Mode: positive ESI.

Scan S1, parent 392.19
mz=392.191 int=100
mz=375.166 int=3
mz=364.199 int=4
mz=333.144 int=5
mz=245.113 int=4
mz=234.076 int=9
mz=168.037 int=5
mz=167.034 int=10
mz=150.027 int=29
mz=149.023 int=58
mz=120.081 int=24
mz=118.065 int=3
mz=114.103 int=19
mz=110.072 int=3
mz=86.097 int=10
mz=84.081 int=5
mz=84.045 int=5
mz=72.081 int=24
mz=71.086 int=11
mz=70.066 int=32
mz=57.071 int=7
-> Low-mass fragments fit 149.023 C8H5O3+, 120.081 C8H10N+, 114.103 C5H12N3+, 110.072 C5H8N3+, 86.097 C5H12N+, 84.081 C5H10N+, 84.045 C4H6NO+. Commonly read as 149.023 (phthalate), 120.081 (phenylalanine immonium), 86.097 (leucine or isoleucine immonium), though other structures fit. Retention time: 1.8 min.

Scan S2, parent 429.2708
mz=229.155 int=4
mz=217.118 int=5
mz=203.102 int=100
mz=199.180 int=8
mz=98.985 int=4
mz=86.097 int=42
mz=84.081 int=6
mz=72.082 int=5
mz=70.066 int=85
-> Low-mass fragments fit 86.097 C5H12N+, 84.081 C5H10N+. Commonly read as 86.097 (leucine or isoleucine immonium), though other structures fit. Retention time: 1.7 min.

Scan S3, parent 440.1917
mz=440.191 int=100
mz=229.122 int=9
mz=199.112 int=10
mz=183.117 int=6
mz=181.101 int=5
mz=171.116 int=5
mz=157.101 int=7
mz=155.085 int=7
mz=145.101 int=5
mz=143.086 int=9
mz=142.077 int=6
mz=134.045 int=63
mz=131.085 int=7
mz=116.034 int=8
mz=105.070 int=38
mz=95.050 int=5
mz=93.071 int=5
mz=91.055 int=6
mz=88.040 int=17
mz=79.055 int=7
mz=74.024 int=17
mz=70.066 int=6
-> Low-mass fragments fit 157.101 C12H13+, 155.085 C12H11+, 143.086 C11H11+, 131.085 C10H11+, 116.034 C4H6NO3+, 105.070 C8H9+, 91.055 C7H7+, 88.040 C3H6NO2+. Retention time: 1.9 min.

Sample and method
Organism or sample type: Alternaria alternata
MS platform: Q Exactive Plus
Preparation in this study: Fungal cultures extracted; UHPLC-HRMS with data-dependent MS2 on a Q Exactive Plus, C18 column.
Method: UHPLC-HRMS ddMS2 C18 Q Exactive Plus
Data set: environmental fungi dataset 01
MassIVE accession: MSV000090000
